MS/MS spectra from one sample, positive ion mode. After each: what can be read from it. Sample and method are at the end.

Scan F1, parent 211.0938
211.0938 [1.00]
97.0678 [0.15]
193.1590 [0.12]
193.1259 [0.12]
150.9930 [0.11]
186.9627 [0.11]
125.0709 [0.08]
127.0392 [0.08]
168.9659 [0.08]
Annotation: Ion formula C9H16NaO4+; adduct and structure open. This scan alone may not settle the call. Elutes at 196 s.

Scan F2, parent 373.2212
211.1692 [1.00] C13H23O2+
212.1719 [0.19]
175.1472 [0.14] C13H19+
193.1608 [0.12]
279.1799 [0.10] C13H27O6+ (loss of C6H6O)
303.0785 [0.08]
119.0887 [0.07]
125.0889 [0.07]
89.0632 [0.07]
259.0158 [0.07]
293.1281 [0.07]
194.1609 [0.07]
339.1077 [0.07]
109.0987 [0.06]
209.0542 [0.06]
262.9481 [0.06]
321.1651 [0.06]
357.1182 [0.06]
Annotation: Likely formula C19H32O7 ([M+H]+, ion C19H33O7+). This scan alone may not settle the call. Elutes at 197 s.
Chance of each structure for C19H32O7 [M+H]+: Megastigm-5-en-4-one 9-glucoside, CC1=C(CCC(C)OC2OC(CO)C(O)C(O)C2O)C(C)(C)CCC1=O 0.34; CC1=CC(=O)CC(C)(C)C1CCC(C)OC1OC(CO)C(O)C(O)C1O 0.16; something else 0.50

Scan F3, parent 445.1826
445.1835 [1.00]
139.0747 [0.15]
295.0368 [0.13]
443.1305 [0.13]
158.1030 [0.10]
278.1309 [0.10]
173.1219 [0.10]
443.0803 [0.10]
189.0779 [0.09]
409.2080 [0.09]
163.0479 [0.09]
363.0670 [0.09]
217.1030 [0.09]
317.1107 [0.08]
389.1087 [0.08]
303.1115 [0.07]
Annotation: Best ion formula, uncertain: C22H30NaO8+. This scan alone may not settle the call. Elutes at 197 s.

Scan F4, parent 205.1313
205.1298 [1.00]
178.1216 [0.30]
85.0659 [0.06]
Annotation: Ion formula C10H18N2NaO+; adduct and structure open. This scan alone may not settle the call. Elutes at 202 s.

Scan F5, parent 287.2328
184.1705 [1.00] C11H22NO+
287.2302 [0.34] C15H31N2O3+ precursor
185.1716 [0.16]
177.0043 [0.13]
266.0253 [0.10]
241.1413 [0.09]
Annotation: Likely formula C15H30N2O3 ([M+H]+, ion C15H31N2O3+). This scan alone may not settle the call. Elutes at 203 s.
Chance of each structure for C15H30N2O3 [M+H]+: carboxymethyl-dimethyl-[3-(octanoylamino)propyl]azanium, CCCCCCCC(=O)NCCC[N+](C)(C)CC(=O)[O-] 0.39; something else 0.61

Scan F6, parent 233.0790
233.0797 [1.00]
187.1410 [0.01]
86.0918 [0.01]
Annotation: Best ion formula, uncertain: C11H14NaO4+. This scan alone may not settle the call. Elutes at 204 s.

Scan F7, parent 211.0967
149.0599 [1.00] C9H9O2+ (loss of C2H6O2)
211.1002 [0.29]
105.0341 [0.21] C7H5O+
183.0839 [0.16]
182.1003 [0.14]
106.0376 [0.12]
Annotation: Tentatively 2-(2-Hydroxyethoxy)ethyl benzoate, O=C(OCCOCCO)c1ccccc1 (C11H14O4, [M+H]+). Elutes at 205 s.
Chance of each structure for C11H14O4 [M+H]+: 2-(2-Hydroxyethoxy)ethyl benzoate, O=C(OCCOCCO)c1ccccc1 0.68; something else 0.32

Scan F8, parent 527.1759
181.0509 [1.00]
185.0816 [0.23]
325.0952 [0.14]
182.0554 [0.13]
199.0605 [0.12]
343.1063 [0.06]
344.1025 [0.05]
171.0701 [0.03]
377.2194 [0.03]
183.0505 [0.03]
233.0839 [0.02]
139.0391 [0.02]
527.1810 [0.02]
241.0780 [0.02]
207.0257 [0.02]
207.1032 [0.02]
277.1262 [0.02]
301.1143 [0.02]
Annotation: Best ion formula, uncertain: C24H31O13+. This scan alone may not settle the call. Elutes at 206 s.

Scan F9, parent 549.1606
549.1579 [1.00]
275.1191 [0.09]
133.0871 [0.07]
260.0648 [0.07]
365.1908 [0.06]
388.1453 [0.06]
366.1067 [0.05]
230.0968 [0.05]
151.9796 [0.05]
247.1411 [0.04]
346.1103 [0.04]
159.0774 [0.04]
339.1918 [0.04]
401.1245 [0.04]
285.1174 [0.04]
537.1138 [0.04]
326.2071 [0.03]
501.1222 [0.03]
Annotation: Best ion formula, uncertain: C24H30NaO13+. This scan alone may not settle the call. Elutes at 206 s.

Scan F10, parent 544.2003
181.0486 [1.00] C9H9O4+
185.0804 [0.72] C9H13O4+
343.0982 [0.46]
199.0608 [0.42] C9H11O5+
331.1725 [0.36] C16H27O7+
133.0893 [0.32]
327.1945 [0.19] C21H27O3+
88.0512 [0.18]
542.2853 [0.18]
324.2190 [0.17] C18H30NO4+
221.1410 [0.16] C13H19NO2+•
155.0695 [0.16] C8H11O3+
211.0916 [0.16]
511.1741 [0.16]
232.9219 [0.14]
431.9167 [0.14]
185.1161 [0.14] C10H17O3+
325.0692 [0.14]
Annotation: Best ion formula, uncertain: C24H34NO13+. Elutes at 206 s.

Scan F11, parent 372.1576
372.1589 [1.00] C19H23ClN5O+ precursor
176.0829 [0.43]
177.0842 [0.08]
148.0505 [0.04] C7H6N3O+
137.0984 [0.01]
Annotation: Tentatively Trazodone, O=c1n(CCCN2CCN(c3cccc(Cl)c3)CC2)nc2ccccn12 (C19H22ClN5O, [M+H]+). Likely class: Diazinanes. This scan alone may not settle the call. Elutes at 207 s.
Chance of each structure for C19H22ClN5O [M+H]+: Trazodone, O=c1n(CCCN2CCN(c3cccc(Cl)c3)CC2)nc2ccccn12 0.66; O=c1n(CCCN2CCN(c3ccc(Cl)cc3)CC2)nc2ccccn12 0.08; something else 0.26

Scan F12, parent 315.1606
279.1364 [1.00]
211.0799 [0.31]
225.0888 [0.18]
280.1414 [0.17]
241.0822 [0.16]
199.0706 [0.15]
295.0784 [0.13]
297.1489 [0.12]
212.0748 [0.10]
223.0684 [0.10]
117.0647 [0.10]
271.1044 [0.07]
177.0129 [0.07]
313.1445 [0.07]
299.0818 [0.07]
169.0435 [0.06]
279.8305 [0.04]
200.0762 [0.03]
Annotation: Ion formula C19H23O4+; adduct and structure open. This scan alone may not settle the call. Elutes at 215 s.

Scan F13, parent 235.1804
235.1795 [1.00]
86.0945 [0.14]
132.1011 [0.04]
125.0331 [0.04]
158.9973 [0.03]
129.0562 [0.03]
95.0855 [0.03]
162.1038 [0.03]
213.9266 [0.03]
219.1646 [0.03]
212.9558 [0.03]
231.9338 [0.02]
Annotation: Best ion formula, uncertain: C14H23N2O+. Elutes at 219 s.

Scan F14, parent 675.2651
313.0909 [1.00] C14H17O8+
151.0384 [0.94] C8H7O3+
181.0494 [0.60] C9H9O4+
345.1681 [0.27] C20H25O5+
169.0492 [0.20] C8H9O4+
327.1526 [0.12]
170.0528 [0.10]
314.0936 [0.10]
315.0869 [0.09] C17H15O6+
177.0946 [0.09]
471.1920 [0.08]
171.0581 [0.08]
411.1759 [0.08]
353.1402 [0.07] C21H21O5+
199.0954 [0.06] C10H15O4+
149.0708 [0.06]
343.1057 [0.06]
199.0606 [0.06] C9H11O5+
Annotation: [M+H]+ of C34H42O14; a weak lead is COc1cc(CC(CO)C(CO)Cc2ccc(OC3OC(COC(=O)c4ccc(O)c(OC)c4)C(O)C(O)C3O)c(OC)c2)ccc1O or something close to it. Likely class: Lignan glycosides. Elutes at 220 s.
Chance of each structure for C34H42O14 [M+H]+: COc1cc(CC(CO)C(CO)Cc2ccc(OC3OC(COC(=O)c4ccc(O)c(OC)c4)C(O)C(O)C3O)c(OC)c2)ccc1O 0.33; something else 0.67

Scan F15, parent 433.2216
307.1711 [1.00] C21H23O2+
361.1803 [0.26] C24H25O3+ (loss of H8O4)
187.1084 [0.19]
203.0648 [0.18]
213.1226 [0.18]
159.0905 [0.14]
133.0660 [0.13]
185.0607 [0.12] C12H9O2+
305.1519 [0.12] C21H21O2+
389.1105 [0.12]
184.0816 [0.11]
308.1720 [0.11]
173.1062 [0.11]
309.1816 [0.11]
403.1408 [0.10]
199.1194 [0.10]
97.1031 [0.10]
415.2099 [0.10] C24H31O6+ (loss of H2O)
Annotation: Likely formula C24H32O7 ([M+H]+, ion C24H33O7+). This scan alone may not settle the call. Elutes at 225 s.

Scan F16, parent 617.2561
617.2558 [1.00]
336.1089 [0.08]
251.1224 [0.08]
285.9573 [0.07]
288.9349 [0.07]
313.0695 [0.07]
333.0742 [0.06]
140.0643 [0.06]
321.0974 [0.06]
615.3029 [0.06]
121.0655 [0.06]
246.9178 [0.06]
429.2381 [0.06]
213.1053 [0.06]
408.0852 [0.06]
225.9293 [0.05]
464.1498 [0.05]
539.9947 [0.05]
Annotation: Best ion formula, uncertain: C30H42NaO12+. This scan alone may not settle the call. Elutes at 226 s.

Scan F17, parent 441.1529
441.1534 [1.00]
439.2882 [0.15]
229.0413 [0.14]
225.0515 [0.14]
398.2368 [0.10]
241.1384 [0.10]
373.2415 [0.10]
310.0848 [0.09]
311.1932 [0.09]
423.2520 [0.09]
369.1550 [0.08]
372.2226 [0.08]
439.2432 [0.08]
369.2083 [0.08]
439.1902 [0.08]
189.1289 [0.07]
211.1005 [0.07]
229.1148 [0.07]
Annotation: Best ion formula, uncertain: C22H26NaO8+. This scan alone may not settle the call. Elutes at 227 s.

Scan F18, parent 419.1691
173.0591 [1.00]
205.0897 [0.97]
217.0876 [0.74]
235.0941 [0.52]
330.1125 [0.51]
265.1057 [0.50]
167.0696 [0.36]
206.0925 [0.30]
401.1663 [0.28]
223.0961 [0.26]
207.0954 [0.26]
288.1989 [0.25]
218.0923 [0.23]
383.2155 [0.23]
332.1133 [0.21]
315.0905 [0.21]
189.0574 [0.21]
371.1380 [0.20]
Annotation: Tentatively syringaresinol, COc1cc(C2OCC3C(c4cc(OC)c(O)c(OC)c4)OCC23)cc(OC)c1O (C22H26O8, [M+H]+). Much of the strong signal is not assigned to this ion. Elutes at 228 s.

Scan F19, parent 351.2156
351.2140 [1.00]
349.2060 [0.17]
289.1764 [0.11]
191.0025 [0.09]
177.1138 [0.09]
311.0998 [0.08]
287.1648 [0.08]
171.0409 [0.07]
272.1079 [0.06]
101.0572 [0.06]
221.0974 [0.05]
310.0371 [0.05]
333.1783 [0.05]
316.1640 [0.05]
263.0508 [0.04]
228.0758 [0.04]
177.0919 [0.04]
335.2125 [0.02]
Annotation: Best ion formula, uncertain: C20H31O5+. This scan alone may not settle the call. Elutes at 232 s.

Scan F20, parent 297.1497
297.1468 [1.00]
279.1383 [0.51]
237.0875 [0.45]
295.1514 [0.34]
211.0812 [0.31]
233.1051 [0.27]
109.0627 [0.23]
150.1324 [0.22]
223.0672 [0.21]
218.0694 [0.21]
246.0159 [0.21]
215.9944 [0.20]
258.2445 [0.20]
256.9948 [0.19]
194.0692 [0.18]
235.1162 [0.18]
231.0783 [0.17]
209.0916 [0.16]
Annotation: Ion formula C19H21O3+; adduct and structure open. This scan alone may not settle the call. Much of the strong signal is not assigned to this ion. Elutes at 239 s.

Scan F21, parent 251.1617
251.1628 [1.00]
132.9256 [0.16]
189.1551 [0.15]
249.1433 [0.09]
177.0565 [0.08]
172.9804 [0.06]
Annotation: Best ion formula, uncertain: C13H24NaO3+. This scan alone may not settle the call. Elutes at 239 s.

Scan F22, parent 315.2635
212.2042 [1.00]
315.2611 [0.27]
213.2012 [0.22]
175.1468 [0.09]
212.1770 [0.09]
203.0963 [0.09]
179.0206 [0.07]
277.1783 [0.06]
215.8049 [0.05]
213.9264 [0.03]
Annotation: Best ion formula, uncertain: C17H35N2O3+. This scan alone may not settle the call. Much of the strong signal is not assigned to this ion. Elutes at 247 s.

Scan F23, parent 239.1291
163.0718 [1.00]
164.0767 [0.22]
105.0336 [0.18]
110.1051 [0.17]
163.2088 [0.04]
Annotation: Ion formula C13H19O4+; adduct and structure open. This scan alone may not settle the call. Much of the strong signal is not assigned to this ion. Elutes at 249 s.

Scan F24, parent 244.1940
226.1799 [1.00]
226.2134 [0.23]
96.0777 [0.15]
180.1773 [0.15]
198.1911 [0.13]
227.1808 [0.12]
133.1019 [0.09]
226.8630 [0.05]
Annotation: Neutral losses: CH2O2 + H2O to 180.1773. Elutes at 253 s.

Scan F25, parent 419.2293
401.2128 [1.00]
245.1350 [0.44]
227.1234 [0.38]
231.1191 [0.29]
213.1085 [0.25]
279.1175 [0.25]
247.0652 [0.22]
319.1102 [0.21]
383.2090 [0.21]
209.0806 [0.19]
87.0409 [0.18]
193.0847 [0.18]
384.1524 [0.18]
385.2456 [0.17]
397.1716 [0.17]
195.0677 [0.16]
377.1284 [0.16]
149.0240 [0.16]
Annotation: Best ion formula, uncertain: C20H35O9+. This scan alone may not settle the call. Much of the strong signal is not assigned to this ion. Elutes at 255 s.

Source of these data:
Organism or sample type: Homo sapiens
Mass spectrometer: maXis
Preparation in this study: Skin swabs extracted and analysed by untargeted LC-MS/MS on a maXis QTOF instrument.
Material: skin swab
Clinical group: healthy
Title: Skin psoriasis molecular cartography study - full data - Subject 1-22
Tags: Skin, Psoriasis
MassIVE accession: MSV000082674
